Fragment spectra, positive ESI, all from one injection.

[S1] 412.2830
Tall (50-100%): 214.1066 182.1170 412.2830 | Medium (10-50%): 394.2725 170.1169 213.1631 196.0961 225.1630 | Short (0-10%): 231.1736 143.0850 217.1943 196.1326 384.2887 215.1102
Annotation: Ion formula C26H38NO3+; adduct and structure open. Class: Prenol lipids. (p = 0.99). tR 438 s.
Fragment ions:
m/z 143.0850 C11H11+
m/z 170.1169 C9H16NO2+
m/z 182.1170 C10H16NO2+
m/z 196.0961 C10H14NO3+
m/z 196.1326 C11H18NO2+
m/z 213.1631 C16H21+
m/z 217.1943 C16H25+
m/z 225.1630 C17H21+
m/z 231.1736 C16H23O+
m/z 384.2887 C25H38NO2+ (CO lost)
m/z 394.2725 C26H36NO2+ (H2O lost)
m/z 412.2830 C26H38NO3+ precursor

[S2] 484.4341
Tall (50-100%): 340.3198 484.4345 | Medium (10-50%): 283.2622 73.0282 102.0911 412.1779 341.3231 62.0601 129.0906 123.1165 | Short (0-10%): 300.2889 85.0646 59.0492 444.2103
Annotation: Best ion formula, uncertain: C29H58NO4+. (p = 0.88). tR 438 s.
Fragment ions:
m/z 59.0492 C3H7O+
m/z 62.0601 C2H8NO+
m/z 73.0282 C3H5O2+
m/z 85.0646 C5H9O+
m/z 102.0911 C5H12NO+
m/z 123.1165 C9H15+
m/z 129.0906 C7H13O2+
m/z 283.2622 C18H35O2+
m/z 300.2889 C18H38NO2+
m/z 340.3198 C21H42NO2+
m/z 484.4345 C29H58NO4+ precursor

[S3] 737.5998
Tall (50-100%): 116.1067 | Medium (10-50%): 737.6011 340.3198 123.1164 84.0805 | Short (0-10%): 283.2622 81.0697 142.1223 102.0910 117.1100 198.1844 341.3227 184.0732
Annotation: Tentative formulas, best first: C43H81N2O7+, score 0.14. Low-mass fragments fit 142.1223 C8H16NO+, 123.1164 C9H15+, 116.1067 C6H14NO+, 84.0805 C5H10N+, 81.0697 C6H9+. tR 440 s.

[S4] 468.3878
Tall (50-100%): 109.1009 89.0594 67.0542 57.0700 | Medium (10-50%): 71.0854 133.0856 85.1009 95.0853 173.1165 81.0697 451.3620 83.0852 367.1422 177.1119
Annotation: Ion C24H54NO7+, likely [M+NH4]+ of C24H50O7; structure open. Class: Organooxygen compounds. This scan alone may not settle the call. (p = 0.87). tR 440 s.
Fragment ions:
m/z 57.0700 C4H9+
m/z 67.0542 C5H7+
m/z 71.0854 C5H11+
m/z 81.0697 C6H9+
m/z 83.0852 C6H11+
m/z 85.1009 C6H13+
m/z 95.0853 C7H11+
m/z 109.1009 C8H13+
m/z 173.1165 C9H17O3+
m/z 451.3620 C24H51O7+ (NH3 lost)
Ranked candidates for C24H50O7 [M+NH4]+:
Hexaethylene glycol monododecyl ether, CCCCCCCCCCCCOCCOCCOCCOCCOCCOCCO (0.45)
something else (0.55)

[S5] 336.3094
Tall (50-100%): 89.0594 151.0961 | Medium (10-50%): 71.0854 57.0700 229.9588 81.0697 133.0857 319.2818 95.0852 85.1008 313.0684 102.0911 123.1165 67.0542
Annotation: [M+NH4]+ of C18H38O4; probably Triethylene Glycol Monododecyl Ether, CCCCCCCCCCCCOCCOCCOCCO or a near isomer. (p = 0.72). tR 442 s.
Fragment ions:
m/z 57.0700 C4H9+
m/z 67.0542 C5H7+
m/z 71.0854 C5H11+
m/z 81.0697 C6H9+
m/z 85.1008 C6H13+
m/z 95.0852 C7H11+
m/z 123.1165 C9H15+
m/z 151.0961 C6H15O4+
Ranked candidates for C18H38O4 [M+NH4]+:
Triethylene Glycol Monododecyl Ether, CCCCCCCCCCCCOCCOCCOCCO (0.72)
something else (0.28)

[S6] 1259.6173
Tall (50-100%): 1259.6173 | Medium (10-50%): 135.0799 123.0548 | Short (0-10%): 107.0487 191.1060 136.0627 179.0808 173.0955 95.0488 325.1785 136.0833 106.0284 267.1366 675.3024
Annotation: Low-mass fragments fit 135.0799 C9H11O+, 123.0548 C6H7N2O+, 107.0487 C7H7O+. tR 442 s.

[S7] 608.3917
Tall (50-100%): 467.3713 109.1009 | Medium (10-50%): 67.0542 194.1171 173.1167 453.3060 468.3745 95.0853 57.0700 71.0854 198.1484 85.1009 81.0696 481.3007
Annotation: Likely the lipid PE 25:1;O (C30H58NO9P, [M+H]+). (p = 0.72). tR 446 s.
Fragment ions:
m/z 57.0700 C4H9+
m/z 67.0542 C5H7+
m/z 71.0854 C5H11+
m/z 81.0696 C6H9+
m/z 85.1009 C6H13+
m/z 95.0853 C7H11+
m/z 109.1009 C8H13+
m/z 173.1167 C9H17O3+
m/z 194.1171 C11H16NO2+
m/z 198.1484 C11H20NO2+
m/z 467.3713 C28H51O5+

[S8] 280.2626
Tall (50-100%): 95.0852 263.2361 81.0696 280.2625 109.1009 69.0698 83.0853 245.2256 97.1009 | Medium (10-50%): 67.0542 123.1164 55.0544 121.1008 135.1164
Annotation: A weak lead: FA 18:2 amide, C18H33NO, [M+H]+. (p = 0.66). tR 447 s.
Fragment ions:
m/z 55.0544 C4H7+
m/z 67.0542 C5H7+
m/z 69.0698 C5H9+
m/z 81.0696 C6H9+
m/z 83.0853 C6H11+
m/z 95.0852 C7H11+
m/z 97.1009 C7H13+
m/z 109.1009 C8H13+
m/z 121.1008 C9H13+
m/z 123.1164 C9H15+
m/z 135.1164 C10H15+
m/z 245.2256 C18H29+ (H2O + NH3 lost)
m/z 263.2361 C18H31O+ (NH3 lost)
m/z 280.2625 C18H34NO+ precursor

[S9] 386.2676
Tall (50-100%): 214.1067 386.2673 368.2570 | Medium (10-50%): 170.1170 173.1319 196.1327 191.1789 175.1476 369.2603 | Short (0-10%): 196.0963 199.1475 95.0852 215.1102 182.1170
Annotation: Ion C24H36NO3+, likely [M+H]+ of C24H35NO3; structure open. (p = 0.92). tR 448 s.
Fragment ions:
m/z 95.0852 C7H11+
m/z 170.1170 C9H16NO2+
m/z 173.1319 C13H17+
m/z 175.1476 C13H19+
m/z 182.1170 C10H16NO2+
m/z 191.1789 C14H23+
m/z 196.0963 C10H14NO3+
m/z 196.1327 C11H18NO2+
m/z 199.1475 C15H19+
m/z 368.2570 C24H34NO2+ (H2O lost)
m/z 386.2673 C24H36NO3+ precursor

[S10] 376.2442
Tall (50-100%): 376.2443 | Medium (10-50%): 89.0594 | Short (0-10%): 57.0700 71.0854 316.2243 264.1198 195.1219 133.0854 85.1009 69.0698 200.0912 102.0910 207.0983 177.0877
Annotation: Best ion formula, uncertain: C20H35NNaO4+. (p = 0.72). tR 448 s.
Fragment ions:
m/z 57.0700 C4H9+
m/z 69.0698 C5H9+
m/z 71.0854 C5H11+
m/z 85.1009 C6H13+
m/z 102.0910 C5H12NO+
m/z 177.0877 C9H14NaO2+
m/z 200.0912 C9H14NO4+
m/z 207.0983 C10H16NaO3+
m/z 264.1198 C12H19NNaO4+
m/z 316.2243 C18H31NNaO2+ (C2H4O2 lost)
m/z 376.2443 C20H35NNaO4+ precursor

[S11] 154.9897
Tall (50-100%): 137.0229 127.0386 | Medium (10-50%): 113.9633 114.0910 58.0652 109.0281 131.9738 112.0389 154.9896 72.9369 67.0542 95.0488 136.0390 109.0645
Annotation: Probably not a sample metabolite as such: iron adduct ion, FeC4H7N2O+. This scan alone may not settle the call. (p = 0.91). tR 449 s.

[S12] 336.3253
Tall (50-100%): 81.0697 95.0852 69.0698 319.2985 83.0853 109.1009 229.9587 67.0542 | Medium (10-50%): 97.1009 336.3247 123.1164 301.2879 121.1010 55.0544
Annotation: A weak lead: FA 22:2 amide, C22H41NO, [M+H]+. (p = 0.91). tR 449 s.
Fragment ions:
m/z 55.0544 C4H7+
m/z 67.0542 C5H7+
m/z 69.0698 C5H9+
m/z 81.0697 C6H9+
m/z 83.0853 C6H11+
m/z 95.0852 C7H11+
m/z 97.1009 C7H13+
m/z 109.1009 C8H13+
m/z 121.1010 C9H13+
m/z 123.1164 C9H15+
m/z 301.2879 C22H37+ (H2O + NH3 lost)
m/z 319.2985 C22H39O+ (NH3 lost)
m/z 336.3247 C22H42NO+ precursor

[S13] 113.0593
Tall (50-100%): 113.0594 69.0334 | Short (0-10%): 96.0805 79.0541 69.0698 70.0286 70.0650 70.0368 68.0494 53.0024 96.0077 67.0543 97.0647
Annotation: Tentatively (Hydroxyethyl)methacrylate, C=C(C)C(=O)OCCO (C6H10O3, [M+H-H2O]+). (p = 0.67). tR 450 s.
Fragment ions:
m/z 69.0334 C4H5O+ (C2H4O lost)
m/z 69.0698 C5H9+ (CO2 lost)
m/z 113.0594 C6H9O2+ precursor
Ranked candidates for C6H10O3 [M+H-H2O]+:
(Hydroxyethyl)methacrylate, C=C(C)C(=O)OCCO (0.67)
something else (0.33)

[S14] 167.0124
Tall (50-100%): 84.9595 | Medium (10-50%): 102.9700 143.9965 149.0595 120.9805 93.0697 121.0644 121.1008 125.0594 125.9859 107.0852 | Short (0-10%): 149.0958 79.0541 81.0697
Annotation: Best ion formula, uncertain: C11H3O2+. May be an in-source fragment. tR 451 s.

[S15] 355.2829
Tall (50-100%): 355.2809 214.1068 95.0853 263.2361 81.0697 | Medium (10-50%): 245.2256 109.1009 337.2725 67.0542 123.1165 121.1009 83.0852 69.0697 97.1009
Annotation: Precursor loses H2O to 337.2725. Low-mass fragments fit 123.1165 C9H15+, 121.1009 C9H13+, 109.1009 C8H13+, 97.1009 C7H13+, 95.0853 C7H11+, 83.0852 C6H11+, 81.0697 C6H9+, 69.0697 C5H9+, 67.0542 C5H7+. tR 451 s.

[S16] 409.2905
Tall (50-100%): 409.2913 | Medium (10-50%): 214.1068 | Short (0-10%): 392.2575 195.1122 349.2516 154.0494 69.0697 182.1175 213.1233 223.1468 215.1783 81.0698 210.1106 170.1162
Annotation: Ion formula C22H42NaO5+; adduct and structure open. Another ion of the same compound would help confirm this. tR 452 s.

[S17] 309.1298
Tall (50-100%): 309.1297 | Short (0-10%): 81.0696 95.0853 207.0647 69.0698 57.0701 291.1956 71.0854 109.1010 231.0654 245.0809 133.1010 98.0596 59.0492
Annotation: Best ion formula, uncertain: C14H22NaO6+. This scan alone may not settle the call. (p = 0.73). tR 453 s.
Fragment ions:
m/z 57.0701 C4H9+
m/z 59.0492 C3H7O+
m/z 69.0698 C5H9+
m/z 71.0854 C5H11+
m/z 81.0696 C6H9+
m/z 95.0853 C7H11+
m/z 109.1010 C8H13+
m/z 133.1010 C10H13+
m/z 207.0647 C11H11O4+
m/z 309.1297 C14H22NaO6+ precursor

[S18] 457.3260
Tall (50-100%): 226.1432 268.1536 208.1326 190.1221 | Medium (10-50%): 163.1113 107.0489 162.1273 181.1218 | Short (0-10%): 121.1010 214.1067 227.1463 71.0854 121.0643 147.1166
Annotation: Tentative formulas, best first: C24H45N2O6+, score 0.66. Assuming C24H45N2O6+: fragments: 268.1536 C14H22NO4+, 226.1432 C12H20NO3+, 214.1067 C10H16NO4+, 208.1326 C12H18NO2+, 190.1221 C12H16NO+, 181.1218 C11H17O2+, 163.1113 C11H15O+, 162.1273 C11H16N+, 147.1166 C11H15+, 121.1010 C9H13+, 121.0643 C8H9O+, 107.0489 C7H7O+, 71.0854 C5H11+. tR 454 s.

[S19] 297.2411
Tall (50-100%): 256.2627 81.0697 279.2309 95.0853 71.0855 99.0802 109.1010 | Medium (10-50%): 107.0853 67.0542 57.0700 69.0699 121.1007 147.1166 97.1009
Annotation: Ion formula C18H33O3+; adduct and structure open. (p = 1.00). tR 455 s.
Fragment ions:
m/z 57.0700 C4H9+
m/z 67.0542 C5H7+
m/z 69.0699 C5H9+
m/z 71.0855 C5H11+
m/z 81.0697 C6H9+
m/z 95.0853 C7H11+
m/z 97.1009 C7H13+
m/z 99.0802 C6H11O+
m/z 107.0853 C8H11+
m/z 109.1010 C8H13+
m/z 121.1007 C9H13+
m/z 147.1166 C11H15+
m/z 279.2309 C18H31O2+ (H2O lost)

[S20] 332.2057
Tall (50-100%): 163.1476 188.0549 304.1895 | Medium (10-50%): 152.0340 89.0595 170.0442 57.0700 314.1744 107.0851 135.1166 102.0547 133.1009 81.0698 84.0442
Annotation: Best ion formula, uncertain: C16H30NO6+. This spectrum alone may not be enough to confirm it. (p = 0.69). tR 455 s.
Fragment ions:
m/z 57.0700 C4H9+
m/z 81.0698 C6H9+
m/z 89.0595 C4H9O2+
m/z 107.0851 C8H11+
m/z 133.1009 C10H13+
m/z 135.1166 C10H15+
m/z 152.0340 C7H6NO3+
m/z 163.1476 C12H19+
m/z 170.0442 C7H8NO4+
m/z 188.0549 C7H10NO5+

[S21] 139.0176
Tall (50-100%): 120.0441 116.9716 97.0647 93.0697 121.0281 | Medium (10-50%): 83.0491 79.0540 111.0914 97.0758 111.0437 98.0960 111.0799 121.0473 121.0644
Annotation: Unknown. tR 455 s.

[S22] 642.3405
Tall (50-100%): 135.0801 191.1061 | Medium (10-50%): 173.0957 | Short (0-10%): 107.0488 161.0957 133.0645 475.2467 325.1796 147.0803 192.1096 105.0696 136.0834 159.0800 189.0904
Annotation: [M+NH4]+ of C39H44O7, probably CC(C)(c1ccc(OCC(O)COc2ccc(C(C)(C)c3ccc(OCC4CO4)cc3)cc2)cc1)c1ccc(OCC2CO2)cc1. Class: Benzene and substituted derivatives. (p = 0.70). tR 456 s.
Fragment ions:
m/z 107.0488 C7H7O+
m/z 133.0645 C9H9O+
m/z 135.0801 C9H11O+
m/z 147.0803 C10H11O+
m/z 161.0957 C11H13O+
m/z 173.0957 C12H13O+
m/z 191.1061 C12H15O2+
m/z 325.1796 C21H25O3+
m/z 475.2467 C30H35O5+
Ranked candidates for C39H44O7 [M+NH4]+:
CC(C)(c1ccc(OCC(O)COc2ccc(C(C)(C)c3ccc(OCC4CO4)cc3)cc2)cc1)c1ccc(OCC2CO2)cc1 (0.70)
something else (0.30)

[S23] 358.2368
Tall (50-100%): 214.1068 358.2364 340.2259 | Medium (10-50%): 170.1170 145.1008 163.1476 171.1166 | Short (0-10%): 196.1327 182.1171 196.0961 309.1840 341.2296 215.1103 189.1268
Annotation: Precursor loses H2O to 340.2259. Low-mass fragments fit 171.1166 C13H15+, 170.1170 C9H16NO2+, 163.1476 C12H19+, 145.1008 C11H13+. tR 456 s.

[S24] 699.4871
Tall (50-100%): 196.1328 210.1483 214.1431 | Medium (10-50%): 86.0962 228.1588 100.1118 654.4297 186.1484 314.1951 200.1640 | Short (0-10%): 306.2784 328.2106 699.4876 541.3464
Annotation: Best ion formula, uncertain: C36H67N4O9+. (p = 0.57). tR 459 s.
Fragment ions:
m/z 86.0962 C5H12N+
m/z 100.1118 C6H14N+
m/z 186.1484 C10H20NO2+
m/z 196.1328 C11H18NO2+
m/z 200.1640 C11H22NO2+
m/z 210.1483 C12H20NO2+
m/z 214.1431 C11H20NO3+
m/z 228.1588 C12H22NO3+
m/z 306.2784 C20H36NO+
m/z 314.1951 C16H28NO5+
m/z 328.2106 C17H30NO5+
m/z 541.3464 C28H49N2O8+
m/z 654.4297 C34H60N3O9+ (C2H7N lost)
m/z 699.4876 C36H67N4O9+ precursor

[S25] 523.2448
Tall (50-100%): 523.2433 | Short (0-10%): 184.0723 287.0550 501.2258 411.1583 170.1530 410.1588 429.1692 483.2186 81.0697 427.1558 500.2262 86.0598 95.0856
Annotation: Low-mass fragments fit 95.0856 C7H11+, 86.0598 C4H8NO+, 81.0697 C6H9+. tR 460 s.

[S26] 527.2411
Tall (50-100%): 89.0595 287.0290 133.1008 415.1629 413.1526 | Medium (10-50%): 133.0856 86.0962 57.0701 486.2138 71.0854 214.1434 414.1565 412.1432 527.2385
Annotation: Low-mass fragments fit 133.1008 C10H13+, 133.0856 C6H13O3+, 89.0595 C4H9O2+, 86.0962 C5H12N+, 71.0854 C5H11+, 57.0701 C4H9+. Commonly read as 133.0856 (polyethylene glycol unit), 89.0595 (polyethylene glycol unit), 86.0962 (leucine or isoleucine immonium), though other structures fit. tR 461 s.

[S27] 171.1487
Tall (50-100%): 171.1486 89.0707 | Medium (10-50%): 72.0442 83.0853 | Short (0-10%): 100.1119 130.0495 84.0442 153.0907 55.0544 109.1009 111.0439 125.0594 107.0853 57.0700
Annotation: Tentatively 3-Cyclohexyl-1,1-dimethylurea, CN(C)C(=O)NC1CCCCC1 (C9H18N2O, [M+H]+). (p = 0.61). tR 462 s.
Fragment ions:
m/z 55.0544 C4H7+
m/z 57.0700 C4H9+
m/z 72.0442 C3H6NO+ (C6H13N lost)
m/z 83.0853 C6H11+ (C3H8N2O lost)
m/z 84.0442 C4H6NO+ (C5H13N lost)
m/z 89.0707 C3H9N2O+ (C6H10 lost)
m/z 100.1119 C6H14N+ (C3H5NO lost)
m/z 107.0853 C8H11+ (CH8N2O lost)
m/z 109.1009 C8H13+ (CH6N2O lost)
m/z 171.1486 C9H19N2O+ precursor
Ranked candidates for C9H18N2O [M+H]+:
3-Cyclohexyl-1,1-dimethylurea, CN(C)C(=O)NC1CCCCC1 (0.61)
something else (0.39)

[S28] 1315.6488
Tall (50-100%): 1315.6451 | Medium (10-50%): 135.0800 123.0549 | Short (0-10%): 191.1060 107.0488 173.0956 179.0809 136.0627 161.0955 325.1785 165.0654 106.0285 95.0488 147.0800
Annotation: Low-mass fragments fit 135.0800 C9H11O+, 123.0549 C6H7N2O+, 107.0488 C7H7O+. tR 462 s.

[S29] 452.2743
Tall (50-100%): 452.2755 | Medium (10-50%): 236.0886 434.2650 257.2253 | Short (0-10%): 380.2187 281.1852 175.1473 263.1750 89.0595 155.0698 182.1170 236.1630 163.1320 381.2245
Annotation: [M+Na]+ of C26H39NO4; probably Antibiotic PF 1052, CCC(C)C1C(=O)C(=C(O)C2C3C(C)CC(C)CC3C=CC2C2(C)OC2C)C(=O)N1C or a near isomer. (p = 0.76). tR 463 s.
Fragment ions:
m/z 155.0698 C8H11O3+
m/z 163.1320 C8H19O3+
m/z 175.1473 C13H19+
m/z 182.1170 C10H16NO2+
m/z 236.0886 C10H15NNaO4+
m/z 236.1630 C14H22NO2+
m/z 257.2253 C19H29+
m/z 380.2187 C22H31NNaO3+ (C4H8O lost)
m/z 434.2650 C26H37NNaO3+ (H2O lost)
m/z 452.2755 C26H39NNaO4+ precursor
Ranked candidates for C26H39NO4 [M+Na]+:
Antibiotic PF 1052, CCC(C)C1C(=O)C(=C(O)C2C3C(C)CC(C)CC3C=CC2C2(C)OC2C)C(=O)N1C (0.26)
C=C(C(C)O)C1C=CC2CC(C)CC(C)C2C1C(O)=C1C(=O)C(C(C)CC)N(C)C1=O (0.04)
something else (0.70)

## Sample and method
MS platform: Q Exactive
Preparation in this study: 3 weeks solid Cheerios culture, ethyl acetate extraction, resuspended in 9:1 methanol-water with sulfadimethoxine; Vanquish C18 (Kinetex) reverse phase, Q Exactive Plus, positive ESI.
Extract: ethyl acetate
Method: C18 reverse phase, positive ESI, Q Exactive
Material: fungal culture extract
Run type: medium control
Time: 3 weeks
Study: Chemical and Genetic Fungal Diversity
Keywords: LCMS, ALTERNARIA
MassIVE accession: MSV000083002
